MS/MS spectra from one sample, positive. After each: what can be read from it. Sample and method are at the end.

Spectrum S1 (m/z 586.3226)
**large, >10%** 328.2271 [C21H30NO2+]	406.2573	424.2690 [C23H38NO6+ (C6H10O5 lost)]	586.3214 [precursor]
**small, <10%** 85.0288	183.0053	208.1708	245.0598	279.7752	310.2158 [C21H28NO+]	326.6602	333.8606	346.2364 [C21H32NO3+]	388.2486
Annotation?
Tentative composition C29H48NO11+. Retention 2.1 min.

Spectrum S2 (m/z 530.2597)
**large, >10%** 350.1951 [C19H28NO5+ (C6H12O6 lost)]	368.2064 [C19H30NO6+ (C6H10O5 lost)]	530.2595 [precursor]
**small, <10%** 82.8909	104.8568	202.1535	267.1424	426.0271	460.8543	522.2068
What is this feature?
C25H40NO11+; most likely C25H39NO11 as [M+H]+. No structure assigned. A better scan would help confirm this. Retention 2.7 min.

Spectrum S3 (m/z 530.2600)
**large, >10%** 332.1853 [C19H26NO4+ (C6H14O7 lost)]	350.1960 [C19H28NO5+ (C6H12O6 lost)]	368.2065 [C19H30NO6+ (C6H10O5 lost)]	512.2516 [C25H38NO10+ (H2O lost)]	530.2597 [precursor]
**small, <10%** 60.0452	82.8834	85.0289	90.0555	97.0289	132.0656 [C5H10NO3+]	284.1635	290.1751 [C17H24NO3+]	296.1643	302.1778	314.1752	494.2423
Best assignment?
C25H40NO11+; most likely C25H39NO11 as [M+H]+. No structure assigned. Retention 3.3 min.

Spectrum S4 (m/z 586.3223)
**large, >10%** 406.2591 [C23H36NO5+ (C6H12O6 lost)]	424.2693 [C23H38NO6+ (C6H10O5 lost)]	586.3221 [precursor]
**small, <10%** 85.0291	286.2003	310.2157	328.2268 [C21H30NO2+]	346.2381 [C21H32NO3+]	364.2453
What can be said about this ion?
Tentative composition C29H48NO11+. Retention 3.5 min.

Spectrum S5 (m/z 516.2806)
**large, >10%** 318.2065 [C19H28NO3+ (C6H14O7 lost)]	336.2169 [C19H30NO4+ (C6H12O6 lost)]	354.2272 [C19H32NO5+ (C6H10O5 lost)]	516.2805 [precursor]
**small, <10%** 58.9911	85.0291 [C4H5O2+]	132.0661	223.9388	262.1794 [C16H24NO2+]	300.1958
What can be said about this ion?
C25H42NO10+; most likely C25H41NO10 as [M+H]+. No structure assigned. Retention 3.6 min.

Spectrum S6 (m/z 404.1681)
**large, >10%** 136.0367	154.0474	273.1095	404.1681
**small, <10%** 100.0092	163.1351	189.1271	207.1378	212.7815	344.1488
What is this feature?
Losses from the precursor: C2H4O2 to 344.1488. Formula candidates: C19H27NNaO7+ (score 0.47, explains 89%). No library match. Retention 3.6 min.

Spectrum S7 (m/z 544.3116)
**large, >10%** 163.0755 [C10H11O2+]	382.2586 [C21H36NO5+ (C6H10O5 lost)]	544.3120 [precursor]
**small, <10%** 85.0289 [C4H5O2+]	131.0492 [C9H7O+]	137.0595 [C8H9O2+]	193.0861 [C11H13O3+]	317.1387	320.0793	363.0950	364.2483 [C21H34NO4+ (C6H12O6 lost)]	514.6603
Identity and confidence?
Tentative composition C27H46NO10+. Retention 3.7 min.

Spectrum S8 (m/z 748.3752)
**large, >10%** 85.0293 [C4H5O2+]	424.2696 [C23H38NO6+]	748.3759 [precursor]
**small, <10%** 69.0345	97.0289 [C5H5O2+]	109.0289 [C6H5O2+]	127.0395 [C6H7O3+]	127.0615	145.0498 [C6H9O4+]	148.0250	203.9598	205.0712 [C8H13O6+]	252.0502	300.7254	328.2275 [C21H30NO2+]	346.2387	382.2568	384.6941	406.2599 [C23H36NO5+]	586.3237 [C29H48NO11+ (C6H10O5 lost)]
Which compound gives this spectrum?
Tentative composition C35H58NO16+. Retention 3.8 min.

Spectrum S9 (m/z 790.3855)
**large, >10%** 69.0342 [C4H5O+]	85.0289 [C4H5O2+]	97.0288 [C5H5O2+]	109.0287 [C6H5O2+]	127.0391 [C6H7O3+]	145.0495 [C6H9O4+]	169.0495 [C8H9O4+]	187.0601 [C8H11O5+]	205.0706 [C8H13O6+]	424.2692 [C23H38NO6+]	628.3318 [C31H50NO12+ (C6H10O5 lost)]	790.3863 [precursor]
**small, <10%** 81.0341	99.0446 [C5H7O2+]	139.0391 [C7H7O3+]	310.2164	328.2266 [C21H30NO2+]	346.2365 [C21H32NO3+]	364.2473	406.2591 [C23H36NO5+]
Which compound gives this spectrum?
C37H60NO17+; most likely C37H59NO17 as [M+H]+. No structure assigned. Retention 3.9 min.

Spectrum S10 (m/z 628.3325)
**large, >10%** 406.2578 [C23H36NO5+]	424.2690 [C23H38NO6+]	628.3325 [precursor]
**small, <10%** 69.0342	85.0289 [C4H5O2+]	97.0288 [C5H5O2+]	99.0445	109.0287	127.0390 [C6H7O3+]	145.0494 [C6H9O4+]	208.1697	272.1858	286.2019	310.2171 [C21H28NO+]	328.2262 [C21H30NO2+]	346.2374 [C21H32NO3+]	364.2490	388.2470
Identity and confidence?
C31H50NO12+; most likely C31H49NO12 as [M+H]+. No structure assigned. Retention 4.3 min.

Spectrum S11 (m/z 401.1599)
**large, >10%** 167.0703 [C9H11O3+]	217.0857 [C13H13O3+ (C9H12O4 lost)]	269.1242	291.1006 [C19H15O3+ (C3H10O4 lost)]	330.1095 [C18H18O6+•]	343.1177 [C19H19O6+ (C3H6O lost)]	351.1225 [C21H19O5+ (CH6O2 lost)]	368.1247 [C21H20O6+•]	383.1489 [C22H23O6+ (H2O lost)]	401.1652
**small, <10%** 107.0492 [C7H7O+]	139.1118 [C9H15O+]	153.0406	195.0500 [C6H11O7+]	205.0856 [C12H13O3+ (C10H12O4 lost)]	229.0856 [C14H13O3+ (C8H12O4 lost)]	247.0959 [C14H15O4+ (C8H10O3 lost)]	263.1063	276.0771	279.1018 [C18H15O3+ (C4H10O4 lost)]	299.0895	307.0961 [C19H15O4+ (C3H10O3 lost)]	315.0854 [C17H15O6+ (C5H10O lost)]	319.0950	323.1265 [C20H19O4+ (C2H6O3 lost)]	331.1171 [C18H19O6+ (C4H6O lost)]	337.1066	339.1218 [C20H19O5+ (C2H6O2 lost)]
Annotation?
Composition C22H25O7+; not identified further. Retention 4.3 min.

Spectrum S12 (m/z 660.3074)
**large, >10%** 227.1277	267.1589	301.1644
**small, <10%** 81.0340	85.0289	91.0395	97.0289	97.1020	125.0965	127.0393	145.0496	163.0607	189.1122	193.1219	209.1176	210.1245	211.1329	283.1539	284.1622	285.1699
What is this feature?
Formula candidates: C27H50NO17+ (score 0.74, explains 100%). Top candidate: [M+NH4]+ of C27H46O17. Assuming C27H50NO17+: assigned ions: 301.1644 C15H25O6+, 267.1589 C15H23O4+, 227.1277 C12H19O4+, 193.1219 C12H17O2+, 163.0607 C6H11O5+, 145.0496 C6H9O4+, 85.0289 C4H5O2+. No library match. Retention 4.6 min.

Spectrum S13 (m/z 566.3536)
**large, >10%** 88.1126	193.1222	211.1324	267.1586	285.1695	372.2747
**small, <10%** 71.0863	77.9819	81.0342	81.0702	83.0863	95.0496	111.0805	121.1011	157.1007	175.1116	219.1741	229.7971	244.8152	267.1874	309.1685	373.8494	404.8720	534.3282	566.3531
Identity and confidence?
Formula candidates: C27H52NO11+ (score 0.75, explains 90%). Assuming C27H52NO11+: fragment formulas: 534.3282 C26H48NO10+, 372.2747 C20H38NO5+, 309.1685 C17H25O5+, 285.1695 C15H25O5+, 267.1586 C15H23O4+, 211.1324 C12H19O3+, 193.1222 C12H17O2+, 175.1116 C12H15O+, 157.1007 C12H13+, 111.0805 C7H11O+, 81.0342 C5H5O+. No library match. Retention 4.8 min.

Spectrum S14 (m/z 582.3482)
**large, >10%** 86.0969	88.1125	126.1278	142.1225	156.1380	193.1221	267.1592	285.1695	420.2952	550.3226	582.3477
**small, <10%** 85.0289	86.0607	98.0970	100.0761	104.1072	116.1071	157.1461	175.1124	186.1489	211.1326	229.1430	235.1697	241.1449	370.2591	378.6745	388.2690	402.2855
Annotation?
Losses from the precursor: CH4O to 550.3226, C6H10O5 to 420.2952, C6H12O6 to 402.2855. Formula candidates: C27H52NO12+ (score 0.80, explains 100%). Assuming C27H52NO12+: fragment formulas: 550.3226 C26H48NO11+, 420.2952 C21H42NO7+, 402.2855 C21H40NO6+, 388.2690 C20H38NO6+, 370.2591 C20H36NO5+, 285.1695 C15H25O5+, 267.1592 C15H23O4+, 241.1449 C13H21O4+, 235.1697 C15H23O2+, 229.1430 C12H21O4+, 211.1326 C12H19O3+, 193.1221 C12H17O2+, 186.1489 C10H20NO2+, 175.1124 C12H15O+, 156.1380 C9H18NO+, 85.0289 C4H5O2+. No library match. Retention 5.0 min.

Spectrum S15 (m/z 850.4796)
**large, >10%** 165.0909 [C10H13O2+]	205.1223 [C13H17O2+]	339.2527 [C20H35O4+]
**small, <10%** 187.1329 [C10H19O3+]	215.1287	293.2472	321.2414	445.3307 [C28H45O4+]	473.3261	491.3352 [C29H47O6+]
What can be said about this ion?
Tentative composition C41H72NO17+. Retention 5.2 min.

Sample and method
Organism: Malvaviscus arboreus
Mass spectrometer: Orbitrap Fusion
Material: leaf
Setting: botanical garden, adult live plants
Dataset: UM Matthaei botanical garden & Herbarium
